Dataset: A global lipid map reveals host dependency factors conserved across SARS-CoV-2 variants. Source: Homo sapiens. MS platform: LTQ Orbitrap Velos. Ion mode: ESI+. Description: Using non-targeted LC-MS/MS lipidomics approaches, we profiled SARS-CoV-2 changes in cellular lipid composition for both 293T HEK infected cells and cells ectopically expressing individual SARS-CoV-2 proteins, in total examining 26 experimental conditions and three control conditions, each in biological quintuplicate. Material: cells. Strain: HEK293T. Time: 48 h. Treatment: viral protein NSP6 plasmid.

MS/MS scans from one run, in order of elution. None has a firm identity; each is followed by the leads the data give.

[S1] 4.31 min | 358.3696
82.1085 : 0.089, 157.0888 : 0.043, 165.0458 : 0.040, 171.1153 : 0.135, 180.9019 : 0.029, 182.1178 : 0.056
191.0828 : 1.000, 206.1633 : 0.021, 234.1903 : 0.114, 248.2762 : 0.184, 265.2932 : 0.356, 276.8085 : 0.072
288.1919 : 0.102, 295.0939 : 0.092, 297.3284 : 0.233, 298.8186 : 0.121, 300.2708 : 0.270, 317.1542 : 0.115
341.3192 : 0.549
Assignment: Ion formula probably C22H48NO2+. Some main peaks are unassigned, so the spectrum may be mixed.

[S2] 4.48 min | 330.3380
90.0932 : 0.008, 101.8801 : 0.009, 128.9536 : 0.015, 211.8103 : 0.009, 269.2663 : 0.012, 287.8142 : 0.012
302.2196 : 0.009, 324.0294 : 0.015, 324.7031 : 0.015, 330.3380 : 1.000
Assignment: Ion formula probably C20H44NO2+.

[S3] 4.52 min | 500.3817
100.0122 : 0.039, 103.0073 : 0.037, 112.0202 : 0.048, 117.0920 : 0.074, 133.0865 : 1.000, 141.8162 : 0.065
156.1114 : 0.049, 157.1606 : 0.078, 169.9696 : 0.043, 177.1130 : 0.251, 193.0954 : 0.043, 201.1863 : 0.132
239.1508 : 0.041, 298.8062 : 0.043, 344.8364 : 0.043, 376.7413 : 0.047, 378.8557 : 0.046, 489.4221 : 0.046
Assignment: [M+NH4]+ of C24H50O9; best candidate, uncertain: CCCCCCCCOCCOCCOCCOCCOCCOCCOCCOCCO. Likely class: Organooxygen compounds. Estimated probability 0.64.
Fragment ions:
239.1508: C10H23O6+
201.1863: C12H25O2+
177.1130: C8H17O4+
133.0865: C6H13O3+
117.0920: C6H13O2+
Structure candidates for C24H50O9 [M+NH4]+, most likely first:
CCCCCCCCOCCOCCOCCOCCOCCOCCOCCOCCO: 0.64
CCCCCCCCC(O)COCCOCCOCCOCCOCCOCCOCCO: 0.03
other: 0.33

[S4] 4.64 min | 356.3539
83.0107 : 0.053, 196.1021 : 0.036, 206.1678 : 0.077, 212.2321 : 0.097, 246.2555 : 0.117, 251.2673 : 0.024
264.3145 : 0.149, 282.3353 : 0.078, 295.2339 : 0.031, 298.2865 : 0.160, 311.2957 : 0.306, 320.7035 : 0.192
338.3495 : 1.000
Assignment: Ion formula probably C22H46NO2+. Some main peaks are unassigned, so the spectrum may be mixed.

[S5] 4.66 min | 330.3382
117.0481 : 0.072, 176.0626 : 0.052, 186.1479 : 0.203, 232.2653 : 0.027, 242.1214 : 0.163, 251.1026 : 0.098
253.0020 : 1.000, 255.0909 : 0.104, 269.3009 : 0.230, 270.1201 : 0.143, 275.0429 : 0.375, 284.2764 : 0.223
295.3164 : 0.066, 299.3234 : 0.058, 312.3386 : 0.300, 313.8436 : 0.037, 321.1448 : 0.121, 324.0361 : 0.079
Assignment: Ion formula probably C20H44NO2+. This scan alone may not settle the call. Some main peaks are unassigned, so the spectrum may be mixed.

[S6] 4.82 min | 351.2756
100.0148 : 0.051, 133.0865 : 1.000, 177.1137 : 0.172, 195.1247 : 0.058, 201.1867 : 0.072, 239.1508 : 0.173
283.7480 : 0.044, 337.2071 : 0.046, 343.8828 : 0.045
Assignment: [M+H]+ of C18H38O6; best candidate, uncertain: 3,6,9,12,15-Pentaoxatricosan-1-ol, CCCCCCCCOCCOCCOCCOCCOCCO. Likely class: Organooxygen compounds. Estimated probability 0.69.
Fragment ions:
239.1508: C10H23O6+ loss of C8H16
201.1867: C12H25O2+ loss of C6H14O4
177.1137: C8H17O4+ loss of C10H22O2
133.0865: C6H13O3+
Structure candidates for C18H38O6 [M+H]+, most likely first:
3,6,9,12,15-Pentaoxatricosan-1-ol, CCCCCCCCOCCOCCOCCOCCOCCO: 0.69
other: 0.31

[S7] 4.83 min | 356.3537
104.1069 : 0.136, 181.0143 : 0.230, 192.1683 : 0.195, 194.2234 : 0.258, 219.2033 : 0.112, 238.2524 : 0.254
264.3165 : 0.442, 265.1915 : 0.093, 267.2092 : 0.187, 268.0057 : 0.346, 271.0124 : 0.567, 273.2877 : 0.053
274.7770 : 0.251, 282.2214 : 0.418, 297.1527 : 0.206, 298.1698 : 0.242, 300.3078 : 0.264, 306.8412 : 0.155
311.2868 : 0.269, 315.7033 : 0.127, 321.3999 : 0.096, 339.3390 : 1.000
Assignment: Composition C22H46NO2+; not identified further. Some main peaks are unassigned, so the spectrum may be mixed.

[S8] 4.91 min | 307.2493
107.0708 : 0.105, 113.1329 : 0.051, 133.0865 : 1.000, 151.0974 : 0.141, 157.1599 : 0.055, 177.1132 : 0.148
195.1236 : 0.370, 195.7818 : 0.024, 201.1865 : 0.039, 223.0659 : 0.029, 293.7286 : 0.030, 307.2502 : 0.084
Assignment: Likely CCCCCCCCOCCOCCOCCOCCO (C16H34O5, [M+H]+). Likely class: Organooxygen compounds. Estimated probability 0.82.
Fragment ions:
307.2502: C16H35O5+ (precursor)
195.1236: C8H19O5+ (*OCCOCCOCCOCCO)
177.1132: C8H17O4+ (*CCOCCOCCOCCO)
157.1599: C10H21O+ (*CCOCCCCCCCC)
151.0974: C6H15O4+ (*OCCOCCOCCO)
133.0865: C6H13O3+ (*CCOCCOCCO)
113.1329: C8H17+ (*CCCCCCCC)
107.0708: C4H11O3+ (*OCCOCCO)
Structure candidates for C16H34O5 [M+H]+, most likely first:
CCCCCCCCOCCOCCOCCOCCO: 0.82
other: 0.18

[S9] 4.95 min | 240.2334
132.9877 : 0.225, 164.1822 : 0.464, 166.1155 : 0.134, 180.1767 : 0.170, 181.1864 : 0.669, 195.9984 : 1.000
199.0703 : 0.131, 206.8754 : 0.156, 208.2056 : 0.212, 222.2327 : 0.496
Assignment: Ion formula probably C15H30NO+. This scan alone may not settle the call. Some main peaks are unassigned, so the spectrum may be mixed.

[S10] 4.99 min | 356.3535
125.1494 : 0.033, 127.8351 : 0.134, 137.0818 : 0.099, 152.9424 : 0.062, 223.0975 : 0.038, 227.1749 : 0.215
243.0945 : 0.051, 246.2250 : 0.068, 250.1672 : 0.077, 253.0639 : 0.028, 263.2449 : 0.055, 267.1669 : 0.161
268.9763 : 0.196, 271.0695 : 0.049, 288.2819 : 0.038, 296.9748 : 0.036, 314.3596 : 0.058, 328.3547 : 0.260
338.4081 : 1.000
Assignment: Composition C22H46NO2+; not identified further. Some main peaks are unassigned, so the spectrum may be mixed.

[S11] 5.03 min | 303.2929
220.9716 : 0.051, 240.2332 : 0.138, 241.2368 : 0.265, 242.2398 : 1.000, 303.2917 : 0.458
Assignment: Ion formula probably C17H37N2O2+. The selected precursor is its M+2 isotope peak.

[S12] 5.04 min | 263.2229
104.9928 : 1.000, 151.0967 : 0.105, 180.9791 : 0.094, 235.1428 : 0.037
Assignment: Composition C14H31O4+; not identified further. This scan alone may not settle the call. Some main peaks are unassigned, so the spectrum may be mixed.

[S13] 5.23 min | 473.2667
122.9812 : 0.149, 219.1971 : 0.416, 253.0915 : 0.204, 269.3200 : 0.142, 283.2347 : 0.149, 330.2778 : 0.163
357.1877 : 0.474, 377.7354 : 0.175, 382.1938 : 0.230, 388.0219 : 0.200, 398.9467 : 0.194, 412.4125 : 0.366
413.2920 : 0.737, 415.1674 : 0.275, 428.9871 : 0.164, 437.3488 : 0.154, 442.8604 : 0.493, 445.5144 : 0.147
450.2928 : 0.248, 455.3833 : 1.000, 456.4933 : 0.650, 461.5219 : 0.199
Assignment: Ion formula probably C26H37N2O6+. This scan alone may not settle the call. Some main peaks are unassigned, so the spectrum may be mixed.

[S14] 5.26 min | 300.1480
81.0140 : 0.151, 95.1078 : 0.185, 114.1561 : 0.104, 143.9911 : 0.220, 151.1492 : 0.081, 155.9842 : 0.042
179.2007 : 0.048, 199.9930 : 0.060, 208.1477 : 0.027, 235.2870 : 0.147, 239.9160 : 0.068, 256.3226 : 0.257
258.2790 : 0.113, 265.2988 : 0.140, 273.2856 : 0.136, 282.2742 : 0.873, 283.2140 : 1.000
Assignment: Ion formula probably C14H23ClN3O2+. Some main peaks are unassigned, so the spectrum may be mixed.

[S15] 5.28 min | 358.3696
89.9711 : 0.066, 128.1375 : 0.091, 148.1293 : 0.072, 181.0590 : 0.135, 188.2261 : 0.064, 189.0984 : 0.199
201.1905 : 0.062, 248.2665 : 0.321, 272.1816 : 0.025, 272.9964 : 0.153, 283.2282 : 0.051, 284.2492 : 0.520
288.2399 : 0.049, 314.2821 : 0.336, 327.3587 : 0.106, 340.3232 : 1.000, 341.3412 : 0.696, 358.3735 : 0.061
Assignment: Ion formula probably C22H48NO2+. Some main peaks are unassigned, so the spectrum may be mixed.

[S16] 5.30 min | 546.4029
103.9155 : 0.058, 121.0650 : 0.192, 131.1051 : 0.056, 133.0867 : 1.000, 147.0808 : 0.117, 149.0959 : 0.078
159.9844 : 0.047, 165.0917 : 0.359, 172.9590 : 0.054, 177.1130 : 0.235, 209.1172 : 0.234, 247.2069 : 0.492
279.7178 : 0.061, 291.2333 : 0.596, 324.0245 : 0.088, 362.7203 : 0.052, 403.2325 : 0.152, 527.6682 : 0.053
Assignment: Tentatively CCCCCCCCCc1ccc(OCCOCCOCCOCCOCCOCCOCCO)cc1 or a related isomer (C29H52O8, [M+NH4]+). Estimated probability 0.51.
Fragment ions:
291.2333: C19H31O2+
247.2069: C17H27O+
209.1172: C12H17O3+
165.0917: C10H13O2+
149.0959: C10H13O+
147.0808: C10H11O+
121.0650: C8H9O+
Structure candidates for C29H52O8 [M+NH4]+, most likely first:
CCCCCCCCCc1ccc(OCCOCCOCCOCCOCCOCCOCCO)cc1: 0.21
CCCCCCC(C)(C)c1ccc(OCCOCCOCCOCCOCCOCCOCCO)cc1: 0.17
other: 0.62

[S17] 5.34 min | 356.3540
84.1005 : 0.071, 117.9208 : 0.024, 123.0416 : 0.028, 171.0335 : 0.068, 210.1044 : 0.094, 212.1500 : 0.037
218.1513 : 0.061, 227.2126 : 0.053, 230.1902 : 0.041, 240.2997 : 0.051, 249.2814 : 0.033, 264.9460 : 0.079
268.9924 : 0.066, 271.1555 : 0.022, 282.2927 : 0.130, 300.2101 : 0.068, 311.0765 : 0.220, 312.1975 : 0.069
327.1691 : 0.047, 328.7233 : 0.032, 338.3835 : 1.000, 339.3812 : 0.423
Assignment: Ion formula probably C22H46NO2+. Some main peaks are unassigned, so the spectrum may be mixed.

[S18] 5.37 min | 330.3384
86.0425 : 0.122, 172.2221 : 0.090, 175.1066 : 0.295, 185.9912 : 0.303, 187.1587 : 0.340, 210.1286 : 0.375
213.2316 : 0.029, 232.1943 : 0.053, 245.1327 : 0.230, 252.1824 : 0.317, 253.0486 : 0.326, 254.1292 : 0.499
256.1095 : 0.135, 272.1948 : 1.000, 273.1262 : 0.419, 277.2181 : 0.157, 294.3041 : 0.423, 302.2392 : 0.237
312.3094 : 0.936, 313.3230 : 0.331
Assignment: Ion formula probably C20H44NO2+. Some main peaks are unassigned, so the spectrum may be mixed.

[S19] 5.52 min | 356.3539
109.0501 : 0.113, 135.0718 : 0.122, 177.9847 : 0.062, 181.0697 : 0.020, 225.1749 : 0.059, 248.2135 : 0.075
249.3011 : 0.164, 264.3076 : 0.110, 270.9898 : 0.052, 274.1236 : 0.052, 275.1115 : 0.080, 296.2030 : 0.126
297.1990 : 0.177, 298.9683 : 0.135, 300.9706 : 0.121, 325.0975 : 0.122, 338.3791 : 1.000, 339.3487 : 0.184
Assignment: Ion formula probably C22H46NO2+. Some main peaks are unassigned, so the spectrum may be mixed.

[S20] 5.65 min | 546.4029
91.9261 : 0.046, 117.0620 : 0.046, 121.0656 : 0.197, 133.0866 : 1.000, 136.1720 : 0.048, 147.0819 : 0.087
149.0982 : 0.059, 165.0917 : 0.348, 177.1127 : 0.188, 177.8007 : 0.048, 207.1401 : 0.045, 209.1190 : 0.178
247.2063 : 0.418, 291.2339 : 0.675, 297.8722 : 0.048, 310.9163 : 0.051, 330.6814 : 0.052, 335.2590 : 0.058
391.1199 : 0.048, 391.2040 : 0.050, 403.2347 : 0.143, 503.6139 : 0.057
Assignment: Tentatively CCCCCCCCCc1ccc(OCCOCCOCCOCCOCCOCCOCCO)cc1 or a related isomer (C29H52O8, [M+NH4]+). Estimated probability 0.51.
Fragment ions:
403.2347: C20H35O8+ loss of C9H21N
291.2339: C19H31O2+
247.2063: C17H27O+
209.1190: C12H17O3+
165.0917: C10H13O2+
147.0819: C10H11O+
121.0656: C8H9O+
Structure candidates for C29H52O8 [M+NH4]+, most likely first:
CCCCCCCCCc1ccc(OCCOCCOCCOCCOCCOCCOCCO)cc1: 0.21
CCCCCCC(C)(C)c1ccc(OCCOCCOCCOCCOCCOCCOCCO)cc1: 0.17
other: 0.62

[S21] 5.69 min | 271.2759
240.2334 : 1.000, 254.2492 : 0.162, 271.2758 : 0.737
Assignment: Tentatively N-[3-(methylamino)propyl]dodecanamide, CCCCCCCCCCCC(=O)NCCCNC or a related isomer (C16H34N2O, [M+H]+). Estimated probability 0.67.
Fragment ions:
271.2758: C16H35N2O+ (precursor)
254.2492: C16H32NO+ loss of NH3
240.2334: C15H30NO+ loss of CH5N
Structure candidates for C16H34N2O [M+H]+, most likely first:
N-[3-(methylamino)propyl]dodecanamide, CCCCCCCCCCCC(=O)NCCCNC: 0.67
other: 0.33

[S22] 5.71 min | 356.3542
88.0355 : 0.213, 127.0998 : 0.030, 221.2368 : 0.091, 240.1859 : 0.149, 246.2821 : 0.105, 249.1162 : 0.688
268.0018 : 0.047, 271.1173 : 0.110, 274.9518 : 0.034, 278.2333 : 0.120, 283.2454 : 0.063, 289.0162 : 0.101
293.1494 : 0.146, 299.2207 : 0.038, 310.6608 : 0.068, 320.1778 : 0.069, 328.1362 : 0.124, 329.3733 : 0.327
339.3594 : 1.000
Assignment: Composition C22H46NO2+; not identified further. This scan alone may not settle the call. Some main peaks are unassigned, so the spectrum may be mixed.
